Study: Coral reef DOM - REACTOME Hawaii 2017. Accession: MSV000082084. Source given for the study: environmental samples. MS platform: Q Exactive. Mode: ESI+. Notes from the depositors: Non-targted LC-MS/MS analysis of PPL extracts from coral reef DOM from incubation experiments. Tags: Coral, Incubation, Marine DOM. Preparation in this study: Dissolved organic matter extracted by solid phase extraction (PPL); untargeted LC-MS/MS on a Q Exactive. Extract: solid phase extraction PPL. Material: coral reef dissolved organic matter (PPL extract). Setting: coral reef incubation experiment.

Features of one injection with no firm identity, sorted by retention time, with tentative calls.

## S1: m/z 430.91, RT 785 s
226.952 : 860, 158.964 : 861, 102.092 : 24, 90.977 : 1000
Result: Reads as inorganic or metal-containing ion.

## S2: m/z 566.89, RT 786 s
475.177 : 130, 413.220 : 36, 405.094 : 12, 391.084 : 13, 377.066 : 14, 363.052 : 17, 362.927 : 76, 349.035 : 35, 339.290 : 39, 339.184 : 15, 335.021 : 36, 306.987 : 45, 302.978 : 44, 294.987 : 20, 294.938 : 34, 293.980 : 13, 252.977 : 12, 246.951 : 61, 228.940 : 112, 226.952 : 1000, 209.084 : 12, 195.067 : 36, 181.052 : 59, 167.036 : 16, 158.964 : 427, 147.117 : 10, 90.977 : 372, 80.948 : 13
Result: Reads as inorganic or metal-containing ion.

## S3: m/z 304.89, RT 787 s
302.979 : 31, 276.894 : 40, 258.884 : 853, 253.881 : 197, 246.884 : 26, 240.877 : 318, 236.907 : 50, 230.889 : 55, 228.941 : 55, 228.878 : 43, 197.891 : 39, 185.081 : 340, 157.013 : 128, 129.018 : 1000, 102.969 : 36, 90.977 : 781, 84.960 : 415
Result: Reads as inorganic or metal-containing ion.

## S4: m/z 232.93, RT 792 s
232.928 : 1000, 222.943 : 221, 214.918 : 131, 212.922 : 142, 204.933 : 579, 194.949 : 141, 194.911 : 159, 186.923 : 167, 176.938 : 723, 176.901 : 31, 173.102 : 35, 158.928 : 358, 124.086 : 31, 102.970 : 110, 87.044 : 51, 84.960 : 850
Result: Reads as inorganic or metal-containing ion.

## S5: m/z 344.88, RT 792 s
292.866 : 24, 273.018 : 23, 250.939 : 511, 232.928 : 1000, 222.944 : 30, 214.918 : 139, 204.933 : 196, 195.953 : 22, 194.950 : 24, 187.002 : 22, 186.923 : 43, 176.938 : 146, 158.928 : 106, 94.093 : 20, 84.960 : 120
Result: Reads as inorganic or metal-containing ion.

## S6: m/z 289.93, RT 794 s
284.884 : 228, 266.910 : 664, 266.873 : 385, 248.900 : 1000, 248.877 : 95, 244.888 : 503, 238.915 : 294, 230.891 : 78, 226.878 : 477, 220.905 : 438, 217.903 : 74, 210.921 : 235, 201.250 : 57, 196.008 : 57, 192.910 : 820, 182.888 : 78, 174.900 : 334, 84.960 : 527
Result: Reads as inorganic or metal-containing ion.

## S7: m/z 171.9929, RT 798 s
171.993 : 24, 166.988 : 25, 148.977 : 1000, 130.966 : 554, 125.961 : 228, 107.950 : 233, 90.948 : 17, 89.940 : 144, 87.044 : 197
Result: Reads as inorganic or metal-containing ion.

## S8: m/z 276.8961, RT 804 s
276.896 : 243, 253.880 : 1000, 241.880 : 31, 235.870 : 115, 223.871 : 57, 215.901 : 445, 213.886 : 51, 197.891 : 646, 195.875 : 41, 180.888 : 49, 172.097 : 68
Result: Reads as inorganic or metal-containing ion.

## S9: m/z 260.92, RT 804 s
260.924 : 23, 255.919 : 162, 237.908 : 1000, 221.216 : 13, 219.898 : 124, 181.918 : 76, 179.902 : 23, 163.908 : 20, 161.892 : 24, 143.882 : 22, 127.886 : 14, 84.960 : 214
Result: Reads as inorganic or metal-containing ion.

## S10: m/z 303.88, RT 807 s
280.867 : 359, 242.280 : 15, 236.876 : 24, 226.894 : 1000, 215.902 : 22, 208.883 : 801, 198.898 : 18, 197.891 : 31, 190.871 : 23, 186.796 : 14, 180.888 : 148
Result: Reads as inorganic or metal-containing ion.

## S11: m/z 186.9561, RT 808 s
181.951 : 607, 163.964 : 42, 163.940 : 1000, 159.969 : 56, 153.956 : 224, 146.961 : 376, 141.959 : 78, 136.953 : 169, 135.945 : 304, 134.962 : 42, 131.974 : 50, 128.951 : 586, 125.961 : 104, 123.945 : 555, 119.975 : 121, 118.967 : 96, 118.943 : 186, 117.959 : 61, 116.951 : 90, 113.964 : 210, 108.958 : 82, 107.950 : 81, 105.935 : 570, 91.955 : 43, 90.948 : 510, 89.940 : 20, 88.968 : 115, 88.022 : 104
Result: Reads as inorganic or metal-containing ion.

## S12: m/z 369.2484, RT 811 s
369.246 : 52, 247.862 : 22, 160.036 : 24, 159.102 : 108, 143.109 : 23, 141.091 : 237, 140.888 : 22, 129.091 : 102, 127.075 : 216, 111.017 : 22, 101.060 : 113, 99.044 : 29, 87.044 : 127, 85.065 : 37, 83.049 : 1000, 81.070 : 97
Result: By mass alone: 159.102 C8H15O3+, 141.091 C8H13O2+, 129.091 C7H13O2+, 127.075 C7H11O2+, 101.060 C5H9O2+, 87.044 C4H7O2+, 83.049 C5H7O+, 81.070 C6H9+.

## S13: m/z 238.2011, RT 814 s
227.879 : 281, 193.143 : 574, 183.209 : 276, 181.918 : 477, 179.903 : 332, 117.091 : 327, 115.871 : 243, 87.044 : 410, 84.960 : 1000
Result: No annotation.

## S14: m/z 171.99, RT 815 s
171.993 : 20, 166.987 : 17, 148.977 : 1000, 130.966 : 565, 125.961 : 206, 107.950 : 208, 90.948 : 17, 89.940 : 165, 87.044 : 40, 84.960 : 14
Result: Reads as inorganic or metal-containing ion.

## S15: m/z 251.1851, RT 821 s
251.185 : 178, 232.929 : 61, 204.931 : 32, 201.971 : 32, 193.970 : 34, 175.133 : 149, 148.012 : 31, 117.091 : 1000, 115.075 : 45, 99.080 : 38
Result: By mass alone: 117.091 C6H13O2+.

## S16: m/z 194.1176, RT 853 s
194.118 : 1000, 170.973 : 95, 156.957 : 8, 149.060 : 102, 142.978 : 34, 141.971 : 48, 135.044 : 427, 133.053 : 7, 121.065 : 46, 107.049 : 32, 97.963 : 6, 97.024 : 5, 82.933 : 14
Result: By mass alone: 121.065 C8H9O+, 107.049 C7H7O+.

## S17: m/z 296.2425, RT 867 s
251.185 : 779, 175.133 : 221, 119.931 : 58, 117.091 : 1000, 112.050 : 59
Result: No confident match or formula.

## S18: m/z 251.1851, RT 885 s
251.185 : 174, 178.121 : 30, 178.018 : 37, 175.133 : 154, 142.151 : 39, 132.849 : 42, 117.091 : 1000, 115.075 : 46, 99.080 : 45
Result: By mass alone: 117.091 C6H13O2+.
